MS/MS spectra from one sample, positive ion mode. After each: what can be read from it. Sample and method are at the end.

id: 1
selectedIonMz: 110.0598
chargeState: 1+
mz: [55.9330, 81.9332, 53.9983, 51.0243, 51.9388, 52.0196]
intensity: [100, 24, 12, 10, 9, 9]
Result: Tentative composition C6H8NO+. Much of the strong signal is not assigned to this ion. RT = 0.4 min

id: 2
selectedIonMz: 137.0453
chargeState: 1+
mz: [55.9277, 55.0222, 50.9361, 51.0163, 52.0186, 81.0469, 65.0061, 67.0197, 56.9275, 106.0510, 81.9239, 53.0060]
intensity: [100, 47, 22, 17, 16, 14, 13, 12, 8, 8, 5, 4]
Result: Tentative composition C5H5N4O+. This scan alone may not settle the call. Much of the strong signal is not assigned to this ion. RT = 0.4 min

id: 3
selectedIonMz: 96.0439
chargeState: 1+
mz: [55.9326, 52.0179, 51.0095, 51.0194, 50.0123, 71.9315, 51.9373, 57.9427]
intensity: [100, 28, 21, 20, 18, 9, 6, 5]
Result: Tentative composition C5H6NO+. Much of the strong signal is not assigned to this ion. RT = 0.4 min

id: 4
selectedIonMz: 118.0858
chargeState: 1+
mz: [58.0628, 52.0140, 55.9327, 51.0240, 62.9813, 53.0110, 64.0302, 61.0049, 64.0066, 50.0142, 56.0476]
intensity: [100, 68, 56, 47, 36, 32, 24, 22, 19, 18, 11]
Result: Composition C5H12NO2+; not identified further. This scan alone may not settle the call. Much of the strong signal is not assigned to this ion. RT = 0.5 min

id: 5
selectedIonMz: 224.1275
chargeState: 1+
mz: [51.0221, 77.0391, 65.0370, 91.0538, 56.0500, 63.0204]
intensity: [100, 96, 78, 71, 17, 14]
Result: Composition C12H18NO3+; not identified further. This scan alone may not settle the call. Confidence 0.96. RT = 0.1 min.
Peak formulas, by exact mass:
  91.0538: C7H7+
  77.0391: C6H5+
  65.0370: C5H5+
  56.0500: C3H6N+
  51.0221: C4H3+

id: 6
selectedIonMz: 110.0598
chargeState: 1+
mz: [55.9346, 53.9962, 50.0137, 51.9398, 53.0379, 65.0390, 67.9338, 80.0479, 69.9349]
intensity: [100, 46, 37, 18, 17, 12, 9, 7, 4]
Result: Likely formula C6H7NO ([M+H]+, ion C6H8NO+). Much of the strong signal is not assigned to this ion. RT = 0.4 min

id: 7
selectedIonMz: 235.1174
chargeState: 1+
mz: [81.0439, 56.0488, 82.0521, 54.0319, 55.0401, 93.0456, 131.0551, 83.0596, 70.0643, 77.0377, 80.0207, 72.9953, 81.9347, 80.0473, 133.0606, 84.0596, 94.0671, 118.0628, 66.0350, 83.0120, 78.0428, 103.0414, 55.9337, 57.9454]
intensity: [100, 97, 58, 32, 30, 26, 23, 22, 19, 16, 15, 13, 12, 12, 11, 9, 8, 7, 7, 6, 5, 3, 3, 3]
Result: Tentatively Cyclo(his-pro), O=C1C(Cc2cnc[nH]2)N=C(O)C2CCCN12 or a related isomer (C11H14N4O2, [M+H]+). Class: Carboxylic acids and derivatives. Confidence 0.67. RT = 0.5 min.
Structure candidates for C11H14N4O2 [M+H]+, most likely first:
  Cyclo(his-pro), O=C1C(Cc2cnc[nH]2)N=C(O)C2CCCN12 0.34
  not listed 0.66
Peak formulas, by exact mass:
  93.0456: C5H5N2+
  83.0596: C4H7N2+
  83.0120: C4H3O2+
  81.0439: C4H5N2+
  77.0377: C6H5+
  70.0643: C4H8N+
  66.0350: C4H4N+
  56.0488: C3H6N+

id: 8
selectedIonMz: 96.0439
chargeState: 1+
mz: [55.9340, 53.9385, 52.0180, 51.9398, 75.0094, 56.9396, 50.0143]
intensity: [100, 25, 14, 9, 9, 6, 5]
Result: Tentative composition C5H6NO+. Much of the strong signal is not assigned to this ion. RT = 0.5 min

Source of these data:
Sample origin: Antarctic bacteria
Mass spectrometer: Agilent QTOF
Medium: ISP2
Project: Genomic and metabolomic analysis of Antarctic bacteria revealed culture and elicitation conditions for the production of antimicrobial compounds
Tags: Metabolome, Antarctic, Bacteria
Repository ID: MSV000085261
